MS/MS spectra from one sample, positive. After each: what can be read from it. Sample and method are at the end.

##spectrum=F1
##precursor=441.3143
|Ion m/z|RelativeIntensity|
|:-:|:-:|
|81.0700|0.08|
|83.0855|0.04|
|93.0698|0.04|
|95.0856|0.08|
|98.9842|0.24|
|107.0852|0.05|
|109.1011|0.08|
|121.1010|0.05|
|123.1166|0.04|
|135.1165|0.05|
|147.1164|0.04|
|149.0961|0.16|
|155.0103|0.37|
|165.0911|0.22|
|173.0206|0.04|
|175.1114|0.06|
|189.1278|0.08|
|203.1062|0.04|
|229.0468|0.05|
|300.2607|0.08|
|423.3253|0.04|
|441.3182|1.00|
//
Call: By mass alone: 165.0911 C10H13O2+, 149.0961 C10H13O+, 147.1164 C11H15+, 109.1011 C8H13+, 107.0852 C8H11+, 95.0856 C7H11+, 93.0698 C7H9+, 83.0855 C6H11+, 81.0700 C6H9+. Retention 6.0 min.

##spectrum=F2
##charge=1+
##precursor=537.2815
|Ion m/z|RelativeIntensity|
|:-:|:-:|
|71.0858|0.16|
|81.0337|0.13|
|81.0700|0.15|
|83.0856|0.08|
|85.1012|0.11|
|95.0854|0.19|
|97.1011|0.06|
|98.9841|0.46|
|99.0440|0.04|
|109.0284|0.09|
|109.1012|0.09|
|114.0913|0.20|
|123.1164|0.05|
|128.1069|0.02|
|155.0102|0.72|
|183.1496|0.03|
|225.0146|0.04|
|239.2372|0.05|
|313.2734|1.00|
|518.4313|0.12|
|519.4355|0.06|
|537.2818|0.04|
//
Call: By mass alone: 114.0913 C6H12NO+, 109.1012 C8H13+, 109.0284 C6H5O2+, 97.1011 C7H13+, 95.0854 C7H11+, 85.1012 C6H13+, 83.0856 C6H11+, 81.0700 C6H9+, 81.0337 C5H5O+, 71.0858 C5H11+. Retention 6.1 min.

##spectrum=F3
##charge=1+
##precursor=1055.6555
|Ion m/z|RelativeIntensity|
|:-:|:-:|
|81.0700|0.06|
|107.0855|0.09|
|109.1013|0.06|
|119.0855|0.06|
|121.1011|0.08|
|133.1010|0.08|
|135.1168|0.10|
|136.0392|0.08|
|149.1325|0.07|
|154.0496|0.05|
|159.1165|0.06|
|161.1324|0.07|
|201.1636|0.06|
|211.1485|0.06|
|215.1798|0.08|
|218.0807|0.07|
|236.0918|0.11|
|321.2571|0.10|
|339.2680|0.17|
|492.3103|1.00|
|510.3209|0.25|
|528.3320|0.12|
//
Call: Tentative composition C62H91N2O12+. Retention 6.1 min.
Assigned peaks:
  81.0700: C6H9+
  107.0855: C8H11+
  109.1013: C8H13+
  119.0855: C9H11+
  136.0392: C7H6NO2+
  149.1325: C11H17+
  154.0496: C7H8NO3+
  159.1165: C12H15+
  161.1324: C12H17+
  201.1636: C15H21+
  211.1485: C16H19+
  215.1798: C16H23+
  218.0807: C12H12NO3+
  236.0918: C12H14NO4+
  321.2571: C24H33+
  339.2680: C24H35O+
  492.3103: C31H42NO4+
  510.3209: C31H44NO5+
Structure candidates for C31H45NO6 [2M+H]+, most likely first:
  CC(CCC(=O)Nc1ccc(O)c(C(=O)O)c1)C1CCC2C3CCC4CC(O)CCC4(C)C3CC(O)C12C (in silico) 0.12
  CC(CCC(=O)Nc1ccc(O)c(C(=O)O)c1)C1CCC2C3C(O)CC4CC(O)CCC4(C)C3CCC12C 0.06
  CC(CCC(=O)c1ccc(O)c(C(=O)O)c1N)C1CCC2C3C(O)CC4CC(O)CCC4(C)C3CCC12C 0.04
  other 0.78

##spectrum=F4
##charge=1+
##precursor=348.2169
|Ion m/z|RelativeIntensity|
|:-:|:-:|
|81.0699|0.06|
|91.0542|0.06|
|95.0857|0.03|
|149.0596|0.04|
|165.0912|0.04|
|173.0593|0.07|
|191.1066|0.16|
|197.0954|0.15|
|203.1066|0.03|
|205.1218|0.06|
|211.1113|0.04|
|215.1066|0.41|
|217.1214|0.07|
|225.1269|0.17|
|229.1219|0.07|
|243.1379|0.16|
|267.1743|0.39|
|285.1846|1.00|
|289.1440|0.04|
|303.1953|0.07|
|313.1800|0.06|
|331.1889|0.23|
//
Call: Likely Carnosol, CC(C)c1cc2c(c(O)c1O)C13CCCC(C)(C)C1CC2OC3=O or a close isomer (C20H26O4, [M+NH4]+). Retention 6.2 min.
Assigned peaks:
  81.0699: C6H9+
  91.0542: C7H7+
  149.0596: C9H9O2+
  173.0593: C11H9O2+
  191.1066: C12H15O2+
  205.1218: C13H17O2+
  215.1066: C14H15O2+
  217.1214: C14H17O2+
  229.1219: C15H17O2+
  243.1379: C16H19O2+
  267.1743: C19H23O+ loss of CH7NO3
  285.1846: C19H25O2+ loss of CH5NO2
  289.1440: C17H21O4+ loss of C3H9N
  303.1953: C19H27O3+ loss of CH3NO
  313.1800: C20H25O3+ loss of H2O + NH3
Structure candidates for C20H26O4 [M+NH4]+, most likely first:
  Carnosol, CC(C)c1cc2c(c(O)c1O)C13CCCC(C)(C)C1CC2OC3=O 0.50
  CC(C)c1cc(O)c2c(c1O)C1CC3C(C)(C)CCCC23C(=O)O1 0.12
  CC(C)c1c(O)cc2c(c1O)C1CC3C(C)(C)CCCC23C(=O)O1 0.05
  other 0.33

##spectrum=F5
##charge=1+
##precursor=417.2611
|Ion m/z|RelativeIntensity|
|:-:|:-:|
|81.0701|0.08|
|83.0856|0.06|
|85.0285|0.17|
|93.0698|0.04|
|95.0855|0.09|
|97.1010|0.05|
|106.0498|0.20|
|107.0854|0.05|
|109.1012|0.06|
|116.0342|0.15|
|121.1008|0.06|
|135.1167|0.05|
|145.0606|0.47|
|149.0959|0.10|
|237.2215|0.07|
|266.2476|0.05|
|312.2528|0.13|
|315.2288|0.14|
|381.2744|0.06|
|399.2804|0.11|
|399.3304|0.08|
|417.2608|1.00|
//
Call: Tentative composition C23H38NaO5+. Another ion of the same compound would help confirm this. Retention 6.2 min.

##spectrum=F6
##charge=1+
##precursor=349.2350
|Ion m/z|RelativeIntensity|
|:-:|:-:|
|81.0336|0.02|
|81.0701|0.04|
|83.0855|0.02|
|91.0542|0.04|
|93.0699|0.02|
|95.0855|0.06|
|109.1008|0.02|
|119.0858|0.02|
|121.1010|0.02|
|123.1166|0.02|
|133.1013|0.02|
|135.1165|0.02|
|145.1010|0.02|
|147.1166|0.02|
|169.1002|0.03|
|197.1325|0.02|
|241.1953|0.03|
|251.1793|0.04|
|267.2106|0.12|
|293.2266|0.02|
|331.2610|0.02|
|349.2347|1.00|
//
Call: Tentative composition C19H34NaO4+. Another ion of the same compound would help confirm this. Retention 6.3 min.
Assigned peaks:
  81.0336: C5H5O+
  81.0701: C6H9+
  83.0855: C6H11+
  91.0542: C7H7+
  93.0699: C7H9+
  95.0855: C7H11+
  109.1008: C8H13+
  119.0858: C9H11+
  145.1010: C11H13+
  147.1166: C11H15+
  169.1002: C13H13+
  241.1953: C18H25+
  349.2347: C19H34NaO4+ (precursor)

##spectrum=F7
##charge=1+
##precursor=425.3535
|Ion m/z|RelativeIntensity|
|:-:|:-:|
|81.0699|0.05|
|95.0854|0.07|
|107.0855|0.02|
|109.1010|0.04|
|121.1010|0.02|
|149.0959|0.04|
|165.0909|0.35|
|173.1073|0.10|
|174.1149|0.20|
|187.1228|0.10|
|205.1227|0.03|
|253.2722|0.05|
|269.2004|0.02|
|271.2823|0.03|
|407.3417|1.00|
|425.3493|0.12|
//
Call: Neutral losses: H2O to 407.3417. By mass alone: 173.1073 C11H13N2+, 95.0854 C7H11+. Retention 6.3 min.

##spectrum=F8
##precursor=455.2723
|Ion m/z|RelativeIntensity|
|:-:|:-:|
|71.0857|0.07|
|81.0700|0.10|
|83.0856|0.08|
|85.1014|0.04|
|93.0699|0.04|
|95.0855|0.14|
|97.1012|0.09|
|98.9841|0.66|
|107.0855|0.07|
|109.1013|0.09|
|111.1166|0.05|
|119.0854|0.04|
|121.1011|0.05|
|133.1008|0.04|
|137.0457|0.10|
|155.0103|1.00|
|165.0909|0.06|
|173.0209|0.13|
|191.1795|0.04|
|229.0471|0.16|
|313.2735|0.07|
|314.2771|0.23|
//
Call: By mass alone: 137.0457 C5H5N4O+, 109.1013 C8H13+, 107.0855 C8H11+, 97.1012 C7H13+, 95.0855 C7H11+, 83.0856 C6H11+, 81.0700 C6H9+, 71.0857 C5H11+. Retention 6.4 min.

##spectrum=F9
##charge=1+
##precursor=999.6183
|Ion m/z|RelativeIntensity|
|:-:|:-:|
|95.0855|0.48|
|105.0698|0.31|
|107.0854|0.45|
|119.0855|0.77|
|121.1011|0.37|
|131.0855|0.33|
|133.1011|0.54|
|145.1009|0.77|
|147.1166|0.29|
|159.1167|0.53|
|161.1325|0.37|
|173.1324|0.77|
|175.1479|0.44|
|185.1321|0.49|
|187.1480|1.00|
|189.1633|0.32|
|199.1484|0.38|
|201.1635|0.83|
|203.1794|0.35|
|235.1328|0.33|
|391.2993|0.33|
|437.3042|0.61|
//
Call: By mass alone: 173.1324 C13H17+, 161.1325 C12H17+, 159.1167 C12H15+, 147.1166 C11H15+, 145.1009 C11H13+, 131.0855 C10H11+, 119.0855 C9H11+, 107.0854 C8H11+, 105.0698 C8H9+, 95.0855 C7H11+. Retention 6.5 min.

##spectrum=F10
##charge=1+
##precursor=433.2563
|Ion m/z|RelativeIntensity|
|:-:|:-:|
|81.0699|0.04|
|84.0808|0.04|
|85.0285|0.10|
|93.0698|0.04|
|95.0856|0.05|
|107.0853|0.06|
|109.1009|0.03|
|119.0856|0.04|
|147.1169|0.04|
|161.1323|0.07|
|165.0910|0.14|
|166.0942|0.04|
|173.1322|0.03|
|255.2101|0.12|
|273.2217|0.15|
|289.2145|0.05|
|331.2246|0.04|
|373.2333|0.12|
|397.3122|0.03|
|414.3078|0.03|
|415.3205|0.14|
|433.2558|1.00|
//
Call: By mass alone: 173.1322 C13H17+, 165.0910 C10H13O2+, 161.1323 C12H17+, 147.1169 C11H15+, 119.0856 C9H11+, 109.1009 C8H13+, 107.0853 C8H11+, 95.0856 C7H11+, 93.0698 C7H9+, 85.0285 C4H5O2+, 84.0808 C5H10N+, 81.0699 C6H9+. Commonly read as 84.0808 (lysine or pipecolate immonium), though other structures fit. Retention 6.5 min.

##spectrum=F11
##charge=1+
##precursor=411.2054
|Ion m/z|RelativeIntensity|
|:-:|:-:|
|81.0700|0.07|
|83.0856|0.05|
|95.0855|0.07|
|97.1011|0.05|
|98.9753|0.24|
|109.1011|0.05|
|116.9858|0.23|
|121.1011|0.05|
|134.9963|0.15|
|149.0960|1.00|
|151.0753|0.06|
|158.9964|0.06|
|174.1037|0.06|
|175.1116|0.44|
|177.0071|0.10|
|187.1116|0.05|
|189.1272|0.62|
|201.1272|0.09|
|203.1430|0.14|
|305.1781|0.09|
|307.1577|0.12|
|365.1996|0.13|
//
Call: Neutral losses: CH2O2 to 365.1996. By mass alone: 149.0960 C10H13O+, 109.1011 C8H13+, 95.0855 C7H11+, 83.0856 C6H11+, 81.0700 C6H9+. Retention 6.5 min.

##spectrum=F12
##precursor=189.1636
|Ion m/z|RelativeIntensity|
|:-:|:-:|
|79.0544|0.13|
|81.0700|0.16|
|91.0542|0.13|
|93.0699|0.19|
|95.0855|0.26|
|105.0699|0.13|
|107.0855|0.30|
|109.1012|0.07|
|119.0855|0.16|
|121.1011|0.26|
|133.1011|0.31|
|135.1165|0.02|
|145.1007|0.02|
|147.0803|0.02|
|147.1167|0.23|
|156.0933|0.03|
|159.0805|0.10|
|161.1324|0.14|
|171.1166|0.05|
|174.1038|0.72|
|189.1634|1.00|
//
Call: Ion formula C14H21+; adduct and structure open. Retention 6.6 min.
Assigned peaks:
  79.0544: C6H7+
  81.0700: C6H9+
  91.0542: C7H7+ loss of C7H14
  93.0699: C7H9+ loss of C7H12
  95.0855: C7H11+ loss of C7H10
  105.0699: C8H9+ loss of C6H12
  107.0855: C8H11+ loss of C6H10
  109.1012: C8H13+ loss of C6H8
  119.0855: C9H11+ loss of C5H10
  147.1167: C11H15+ loss of C3H6
  161.1324: C12H17+ loss of C2H4
  189.1634: C14H21+ (precursor)

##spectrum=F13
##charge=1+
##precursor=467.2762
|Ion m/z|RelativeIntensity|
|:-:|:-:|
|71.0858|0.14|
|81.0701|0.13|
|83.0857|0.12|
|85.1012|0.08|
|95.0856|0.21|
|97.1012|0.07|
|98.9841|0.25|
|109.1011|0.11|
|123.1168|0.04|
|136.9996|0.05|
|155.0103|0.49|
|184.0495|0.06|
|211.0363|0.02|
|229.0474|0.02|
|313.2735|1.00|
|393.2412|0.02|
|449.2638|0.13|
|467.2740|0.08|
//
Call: Tentative composition C22H44O8P+. Retention 6.6 min.
Assigned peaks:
  71.0858: C5H11+
  81.0701: C6H9+
  83.0857: C6H11+
  85.1012: C6H13+
  95.0856: C7H11+
  97.1012: C7H13+
  98.9841: H4O4P+
  109.1011: C8H13+
  136.9996: C3H6O4P+
  155.0103: C3H8O5P+
  313.2735: C19H37O3+
  467.2740: C22H44O8P+ (precursor)

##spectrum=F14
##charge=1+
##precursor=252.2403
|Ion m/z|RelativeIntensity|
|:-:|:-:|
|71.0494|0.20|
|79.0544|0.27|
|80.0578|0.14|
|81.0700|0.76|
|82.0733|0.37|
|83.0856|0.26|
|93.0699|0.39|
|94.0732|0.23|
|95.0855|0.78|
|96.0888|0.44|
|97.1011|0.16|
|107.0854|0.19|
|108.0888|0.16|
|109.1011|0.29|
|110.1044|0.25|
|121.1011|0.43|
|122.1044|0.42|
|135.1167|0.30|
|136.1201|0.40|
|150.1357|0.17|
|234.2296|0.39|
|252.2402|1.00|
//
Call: Ion formula C17H31O+; adduct and structure open. What was isolated is the M+1 isotope of that ion. Retention 6.7 min.

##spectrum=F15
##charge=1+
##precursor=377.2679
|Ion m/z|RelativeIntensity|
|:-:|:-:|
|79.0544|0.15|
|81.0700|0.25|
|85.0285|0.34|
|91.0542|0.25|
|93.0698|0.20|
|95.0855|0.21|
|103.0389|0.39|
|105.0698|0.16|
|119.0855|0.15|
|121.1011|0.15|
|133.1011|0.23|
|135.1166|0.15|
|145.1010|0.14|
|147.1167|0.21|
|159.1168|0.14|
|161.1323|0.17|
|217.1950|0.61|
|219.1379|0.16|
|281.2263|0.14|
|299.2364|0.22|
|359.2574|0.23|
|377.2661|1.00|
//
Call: Tentative composition C21H38NaO4+. Retention 6.7 min.
Assigned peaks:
  79.0544: C6H7+
  81.0700: C6H9+
  85.0285: C4H5O2+
  91.0542: C7H7+
  93.0698: C7H9+
  95.0855: C7H11+
  103.0389: C4H7O3+
  105.0698: C8H9+
  119.0855: C9H11+
  145.1010: C11H13+
  147.1167: C11H15+
  159.1168: C12H15+
  161.1323: C12H17+
  217.1950: C16H25+
  281.2263: C21H29+ loss of H9NaO4
  299.2364: C21H31O+ loss of H7NaO3
  377.2661: C21H38NaO4+ (precursor)

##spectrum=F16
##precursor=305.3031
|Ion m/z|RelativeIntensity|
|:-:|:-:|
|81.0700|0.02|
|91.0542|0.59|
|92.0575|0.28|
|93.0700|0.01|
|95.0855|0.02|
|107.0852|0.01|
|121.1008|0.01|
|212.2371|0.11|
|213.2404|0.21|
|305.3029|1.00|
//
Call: Likely Benzododecinium, CCCCCCCCCCCC[N+](C)(C)Cc1ccccc1 or a close isomer (C21H38N, [M]+). Likely class: Benzene and substituted derivatives. What was isolated is the M+1 isotope of that ion. Retention 6.7 min.

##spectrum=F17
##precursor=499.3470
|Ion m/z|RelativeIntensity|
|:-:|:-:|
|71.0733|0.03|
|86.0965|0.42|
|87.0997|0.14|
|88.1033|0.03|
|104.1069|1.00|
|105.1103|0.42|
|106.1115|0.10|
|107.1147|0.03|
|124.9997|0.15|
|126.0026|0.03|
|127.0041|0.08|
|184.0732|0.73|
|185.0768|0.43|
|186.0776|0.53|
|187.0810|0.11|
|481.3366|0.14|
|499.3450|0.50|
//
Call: Neutral losses: H2O to 481.3366. By mass alone: 104.1069 C5H14NO+, 86.0965 C5H12N+. Commonly read as 104.1069 (choline), though other structures fit. Retention 6.7 min.

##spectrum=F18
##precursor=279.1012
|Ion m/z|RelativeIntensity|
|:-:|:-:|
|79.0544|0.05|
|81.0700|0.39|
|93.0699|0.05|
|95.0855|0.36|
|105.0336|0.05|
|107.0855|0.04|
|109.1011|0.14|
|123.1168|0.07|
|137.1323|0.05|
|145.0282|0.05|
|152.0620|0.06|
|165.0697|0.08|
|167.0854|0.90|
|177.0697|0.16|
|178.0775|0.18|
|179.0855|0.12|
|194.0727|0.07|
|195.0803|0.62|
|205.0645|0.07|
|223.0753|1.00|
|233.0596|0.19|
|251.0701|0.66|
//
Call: C18H15O3+; most likely C18H14O3 as [M+H]+. No structure assigned. Retention 6.7 min.
Assigned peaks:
  79.0544: C6H7+
  81.0700: C6H9+
  93.0699: C7H9+
  105.0336: C7H5O+
  145.0282: C9H5O2+
  165.0697: C13H9+
  167.0854: C13H11+
  177.0697: C14H9+
  178.0775: C14H10+•
  179.0855: C14H11+
  195.0803: C14H11O+ loss of C4H4O2
  205.0645: C15H9O+ loss of C3H6O2
  223.0753: C15H11O2+ loss of C3H4O
  233.0596: C16H9O2+ loss of C2H6O
  251.0701: C16H11O3+ loss of C2H4
Structure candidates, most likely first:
  2-ethoxy-3-phenylnaphthalene-1,4-dione, CCOC1=C(c2ccccc2)C(=O)c2ccccc2C1=O as [M+H]+ 0.49
  2-ethoxy-6-phenylnaphthalene-1,4-dione, CCOC1=CC(=O)c2cc(-c3ccccc3)ccc2C1=O as [M+H]+ 0.07
  ethyl 2-[3-(2-hydroxyphenyl)prop-2-enoyl]benzoate, CCOC(=O)c1ccccc1C(=O)C=Cc1ccccc1O as [M+H-H2O]+ 0.04
  CCOC1=C(c2ccccc2)C(=O)C(=O)c2ccccc21 as [M+H]+ (in silico) 0.03
  other 0.37

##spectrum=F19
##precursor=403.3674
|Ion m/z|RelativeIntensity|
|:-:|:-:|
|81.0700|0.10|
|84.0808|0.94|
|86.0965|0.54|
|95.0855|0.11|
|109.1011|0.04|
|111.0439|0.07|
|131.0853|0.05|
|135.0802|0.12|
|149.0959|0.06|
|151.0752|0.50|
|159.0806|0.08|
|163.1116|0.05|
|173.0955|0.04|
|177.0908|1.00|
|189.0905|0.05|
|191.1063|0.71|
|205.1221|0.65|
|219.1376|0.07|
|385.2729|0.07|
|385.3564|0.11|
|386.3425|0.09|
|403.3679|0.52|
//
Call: Neutral losses: H2O to 385.3564. By mass alone: 163.1116 C11H15O+, 149.0959 C10H13O+, 135.0802 C9H11O+, 131.0853 C10H11+, 111.0439 C6H7O2+, 95.0855 C7H11+, 86.0965 C5H12N+, 84.0808 C5H10N+, 81.0700 C6H9+. Commonly read as 86.0965 (leucine or isoleucine immonium), 84.0808 (lysine or pipecolate immonium), though other structures fit. Retention 6.7 min.

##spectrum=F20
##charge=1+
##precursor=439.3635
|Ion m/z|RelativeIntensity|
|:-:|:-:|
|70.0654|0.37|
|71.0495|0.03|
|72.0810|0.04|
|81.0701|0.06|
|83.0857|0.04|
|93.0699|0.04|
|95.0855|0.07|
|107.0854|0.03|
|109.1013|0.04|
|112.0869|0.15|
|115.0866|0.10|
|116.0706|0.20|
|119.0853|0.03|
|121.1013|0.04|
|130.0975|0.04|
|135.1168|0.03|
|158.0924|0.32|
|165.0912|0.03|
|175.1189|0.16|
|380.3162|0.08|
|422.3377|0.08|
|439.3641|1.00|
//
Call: Likely the lipid FA 18:1 amide of arginine (C24H46N4O3, [M+H]+). Retention 6.8 min.
Assigned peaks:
  70.0654: C4H8N+
  71.0495: C4H7O+
  72.0810: C4H10N+
  81.0701: C6H9+
  83.0857: C6H11+
  93.0699: C7H9+
  95.0855: C7H11+
  107.0854: C8H11+
  109.1013: C8H13+
  112.0869: C5H10N3+
  115.0866: C5H11N2O+
  116.0706: C5H10NO2+
  119.0853: C9H11+
  130.0975: C5H12N3O+
  158.0924: C6H12N3O2+
  165.0912: C10H13O2+
  175.1189: C6H15N4O2+
  380.3162: C23H42NO3+ loss of CH5N3
  422.3377: C24H44N3O3+ loss of NH3
  439.3641: C24H47N4O3+ (precursor)

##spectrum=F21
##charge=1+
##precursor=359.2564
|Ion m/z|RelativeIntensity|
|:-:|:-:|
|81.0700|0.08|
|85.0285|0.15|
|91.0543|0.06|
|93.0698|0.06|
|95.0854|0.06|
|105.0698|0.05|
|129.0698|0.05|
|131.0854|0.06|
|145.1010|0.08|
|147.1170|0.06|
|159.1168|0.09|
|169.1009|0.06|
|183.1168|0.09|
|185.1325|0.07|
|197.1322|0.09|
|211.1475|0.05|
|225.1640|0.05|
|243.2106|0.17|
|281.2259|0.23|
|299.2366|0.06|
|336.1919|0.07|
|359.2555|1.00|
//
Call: By mass alone: 169.1009 C13H13+, 159.1168 C12H15+, 147.1170 C11H15+, 145.1010 C11H13+, 131.0854 C10H11+, 129.0698 C10H9+, 105.0698 C8H9+, 95.0854 C7H11+, 93.0698 C7H9+, 91.0543 C7H7+, 85.0285 C4H5O2+, 81.0700 C6H9+. Commonly read as 91.0543 (benzyl or tropylium), though other structures fit. Retention 6.9 min.

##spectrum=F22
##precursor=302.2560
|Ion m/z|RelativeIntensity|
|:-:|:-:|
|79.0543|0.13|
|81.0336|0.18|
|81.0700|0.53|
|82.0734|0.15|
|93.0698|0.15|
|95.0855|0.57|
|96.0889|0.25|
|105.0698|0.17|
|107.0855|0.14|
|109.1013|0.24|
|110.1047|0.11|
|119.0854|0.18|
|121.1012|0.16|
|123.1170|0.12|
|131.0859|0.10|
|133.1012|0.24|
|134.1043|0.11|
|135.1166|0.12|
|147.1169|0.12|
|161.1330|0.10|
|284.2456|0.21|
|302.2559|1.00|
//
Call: Tentative composition C21H33O+. What was isolated is the M+1 isotope of that ion. Retention 6.9 min.

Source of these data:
Organisms in the study include: Homo sapiens, Solanum lycopersicum
Mass spectrometer: Q Exactive
Sample metadata: material: human fecal extract; group: mixture percent fecal 1_fecal 2_tomato_serum: 100_0_0_0; method: C18 chromatography, positive mode, Q Exactive; extract: 70/30 methanol/water, SPE
Study: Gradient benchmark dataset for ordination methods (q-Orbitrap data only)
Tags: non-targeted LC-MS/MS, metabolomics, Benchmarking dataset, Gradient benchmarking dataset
